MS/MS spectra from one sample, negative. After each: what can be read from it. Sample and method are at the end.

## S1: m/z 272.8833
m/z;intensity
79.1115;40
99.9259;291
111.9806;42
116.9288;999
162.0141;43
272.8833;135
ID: Reads as inorganic or metal-containing ion. Estimated probability 0.65. It comes off at 18.6 min. Energy setting: 77.

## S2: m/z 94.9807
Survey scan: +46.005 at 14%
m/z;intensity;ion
41.9986;74;
76.9702;999;CHO2S- loss of H2O
94.9810;330;CH3O3S- precursor
ID: CH3O3S-; most likely CH4O3S as [M-H]-. No structure assigned. This scan alone may not settle the call. Estimated probability 0.71. It comes off at 18.6 min. Energy setting: 77.
Possible structures for CH4O3S [M-H]- (probability): Methanesulfonic acid, CS(=O)(=O)O (0.29); C=S(=O)(O)O (0.05); hydroxymethanesulfinic acid, O=S(O)CO (0.03); other (0.63)

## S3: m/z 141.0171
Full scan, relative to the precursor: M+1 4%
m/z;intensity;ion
52.9599;23;
59.0139;999;C2H3O2- loss of C2H3NaO2
125.9150;22;
ID: Ion formula probably C4H6NaO4-. Another ion of the same compound would help confirm this. Estimated probability 0.87. It comes off at 18.6 min. Energy setting: 77.

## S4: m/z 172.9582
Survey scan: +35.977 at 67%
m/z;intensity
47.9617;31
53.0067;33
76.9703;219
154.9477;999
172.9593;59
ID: Reads as inorganic or metal-containing ion. Estimated probability 0.65. It comes off at 18.6 min. Energy setting: 77.

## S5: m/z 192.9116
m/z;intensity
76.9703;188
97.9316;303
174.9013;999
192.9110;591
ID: Reads as inorganic or metal-containing ion. This scan alone may not settle the call. Estimated probability 0.78. It comes off at 18.7 min. Energy setting: 77.

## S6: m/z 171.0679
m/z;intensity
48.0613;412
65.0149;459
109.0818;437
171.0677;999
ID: Ion formula probably C9H7N4-. The spectrum may be mixed. It comes off at 18.7 min. Energy setting: 77.

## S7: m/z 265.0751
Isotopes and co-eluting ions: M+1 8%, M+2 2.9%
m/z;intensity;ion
59.0140;999;C2H3O2-
96.9604;277;HO4S- loss of C10H16O2
227.2602;75;
253.8496;76;
ID: Ion formula probably C10H17O6S-. Estimated probability 0.84. It comes off at 18.7 min. Energy setting: 77.

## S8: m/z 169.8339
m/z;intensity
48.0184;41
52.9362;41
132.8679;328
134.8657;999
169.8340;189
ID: Reads as inorganic or metal-containing ion. This scan alone may not settle the call. Estimated probability 0.78. It comes off at 18.7 min. Energy setting: 77.

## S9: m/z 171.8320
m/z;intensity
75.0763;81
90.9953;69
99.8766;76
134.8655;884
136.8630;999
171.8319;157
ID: Reads as inorganic or metal-containing ion. This scan alone may not settle the call. Estimated probability 0.78. It comes off at 18.7 min. Energy setting: 77.

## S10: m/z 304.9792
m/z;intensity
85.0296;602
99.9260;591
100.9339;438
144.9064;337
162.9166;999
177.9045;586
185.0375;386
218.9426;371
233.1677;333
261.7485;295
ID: Reads as inorganic or metal-containing ion. Estimated probability 0.80. It comes off at 18.7 min. Energy setting: 77.

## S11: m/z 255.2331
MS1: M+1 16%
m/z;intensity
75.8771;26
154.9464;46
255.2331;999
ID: Ion formula C16H31O2-; adduct and structure open. This scan alone may not settle the call. It comes off at 18.7 min. Energy setting: 77.

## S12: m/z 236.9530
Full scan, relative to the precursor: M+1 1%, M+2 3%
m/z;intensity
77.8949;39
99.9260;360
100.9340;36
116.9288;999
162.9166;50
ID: Reads as metal adduct ion. Estimated probability 0.53. It comes off at 18.7 min. Energy setting: 77.

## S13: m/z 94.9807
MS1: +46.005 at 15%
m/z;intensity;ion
58.8900;33;
76.9702;999;CHO2S- loss of H2O
94.9807;358;CH3O3S- precursor
ID: Ion formula CH3O3S-; adduct and structure open. This scan alone may not settle the call. Estimated probability 0.98. It comes off at 18.7 min. Energy setting: 77.
Possible structures for CH4O3S [M-H]- (probability): Methanesulfonic acid, CS(=O)(=O)O (0.22); C=S(=O)(O)O (0.05); other (0.73)

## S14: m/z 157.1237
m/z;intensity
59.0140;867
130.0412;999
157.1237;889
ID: Ion formula C9H17O2-; adduct and structure open. The spectrum may be mixed. It comes off at 18.7 min. Energy setting: 77.

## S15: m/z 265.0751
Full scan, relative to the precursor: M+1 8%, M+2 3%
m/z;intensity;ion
59.0139;999;C2H3O2-
85.0300;98;C4H5O2- loss of C6H12O4S
96.9608;295;HO4S- loss of C10H16O2
ID: Ion formula C10H17O6S-; adduct and structure open. This scan alone may not settle the call. Estimated probability 0.95. It comes off at 18.7 min. Energy setting: 77.

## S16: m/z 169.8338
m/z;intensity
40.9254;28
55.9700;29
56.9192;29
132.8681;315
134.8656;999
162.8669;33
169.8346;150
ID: Reads as inorganic or metal-containing ion. This scan alone may not settle the call. Estimated probability 0.78. It comes off at 18.7 min. Energy setting: 77.

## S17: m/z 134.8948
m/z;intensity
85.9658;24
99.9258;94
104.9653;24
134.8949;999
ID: Reads as inorganic or metal-containing ion. This scan alone may not settle the call. Estimated probability 0.78. The spectrum may be mixed. It comes off at 18.7 min. Energy setting: 77.

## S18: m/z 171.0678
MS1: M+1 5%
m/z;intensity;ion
65.0146;604;C3HN2- loss of C6H6N2
65.8988;255;
141.9028;277;
171.0686;999;C9H7N4- precursor
ID: C9H7N4-; most likely C9H8N4 as [M-H]-. No structure assigned. Estimated probability 0.71. It comes off at 18.7 min. Energy setting: 77.
Possible structures for C9H8N4 [M-H]- (probability): C=C1CC(C)=NC(C#N)=C(C#N)N1 (0.10); other (0.90)

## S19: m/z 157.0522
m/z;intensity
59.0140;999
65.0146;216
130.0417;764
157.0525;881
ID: C8H5N4-; most likely C8H6N4 as [M-H]-. No structure assigned. The spectrum may be mixed. It comes off at 18.7 min. Energy setting: 77.

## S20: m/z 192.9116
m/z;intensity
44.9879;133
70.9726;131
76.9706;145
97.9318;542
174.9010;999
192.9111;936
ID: Reads as inorganic or metal-containing ion. This scan alone may not settle the call. Estimated probability 0.78. It comes off at 18.7 min. Energy setting: 77.

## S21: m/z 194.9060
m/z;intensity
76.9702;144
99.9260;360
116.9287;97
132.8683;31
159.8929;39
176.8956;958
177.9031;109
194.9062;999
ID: Reads as inorganic or metal-containing ion. Estimated probability 0.80. It comes off at 18.7 min. Energy setting: 77.

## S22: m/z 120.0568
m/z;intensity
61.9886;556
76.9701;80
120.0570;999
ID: Ion formula C6H6N3-; adduct and structure open. This scan alone may not settle the call. The spectrum may be mixed. It comes off at 18.7 min. Energy setting: 77.

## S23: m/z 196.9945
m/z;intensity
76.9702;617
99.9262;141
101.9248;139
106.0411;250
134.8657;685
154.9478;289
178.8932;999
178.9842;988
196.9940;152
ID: Reads as inorganic or metal-containing ion. Estimated probability 0.80. The spectrum may be mixed. It comes off at 18.7 min. Energy setting: 77.

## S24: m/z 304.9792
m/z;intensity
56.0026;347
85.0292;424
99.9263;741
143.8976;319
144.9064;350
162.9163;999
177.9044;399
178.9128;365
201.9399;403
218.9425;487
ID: Reads as inorganic or metal-containing ion. Estimated probability 0.80. It comes off at 18.7 min. Energy setting: 77.

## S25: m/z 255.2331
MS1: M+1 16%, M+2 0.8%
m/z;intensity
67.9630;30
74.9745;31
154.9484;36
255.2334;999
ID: Ion formula C16H31O2-; adduct and structure open. It comes off at 18.8 min. Energy setting: 77.

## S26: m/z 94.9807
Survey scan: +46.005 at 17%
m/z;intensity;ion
49.9387;35;
59.9676;54;
76.9702;999;CHO2S- loss of H2O
94.9809;327;CH3O3S- precursor
ID: Ion formula CH3O3S-; adduct and structure open. This scan alone may not settle the call. Estimated probability 0.96. It comes off at 18.8 min. Energy setting: 77.
Possible structures for CH4O3S [M-H]- (probability): Methanesulfonic acid, CS(=O)(=O)O (0.22); C=S(=O)(O)O (0.05); other (0.73)

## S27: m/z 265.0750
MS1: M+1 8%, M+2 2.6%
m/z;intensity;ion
59.0140;999;C2H3O2-
96.9606;241;HO4S- loss of C10H16O2
110.0534;61;
199.8506;72;
203.1339;78;
ID: Ion formula probably C10H17O6S-. Estimated probability 0.83. It comes off at 18.8 min. Energy setting: 77.

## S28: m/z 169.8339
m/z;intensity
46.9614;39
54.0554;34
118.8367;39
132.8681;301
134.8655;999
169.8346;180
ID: Reads as inorganic or metal-containing ion. Estimated probability 0.65. It comes off at 18.8 min. Energy setting: 77.

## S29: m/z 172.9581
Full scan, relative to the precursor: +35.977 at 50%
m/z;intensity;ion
76.9702;247;CHO2S- loss of CH4O3S
136.0797;36;
154.9476;999;C2H3O4S2- loss of H2O
172.9594;57;C2H5O5S2- precursor
ID: Ion formula probably C2H5O5S2-. This scan alone may not settle the call. Estimated probability 0.87. It comes off at 18.8 min. Energy setting: 77.

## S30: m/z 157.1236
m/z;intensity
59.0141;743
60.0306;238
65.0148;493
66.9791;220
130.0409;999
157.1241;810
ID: C9H17O2-; most likely C9H18O2 as [M-H]-. No structure assigned. The spectrum may be mixed. It comes off at 18.8 min. Energy setting: 77.

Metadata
Acquired on: Thermo Orbitrap Exploris 240
Run type: pooled QC
Sample: material: Bacterial cells
Dataset: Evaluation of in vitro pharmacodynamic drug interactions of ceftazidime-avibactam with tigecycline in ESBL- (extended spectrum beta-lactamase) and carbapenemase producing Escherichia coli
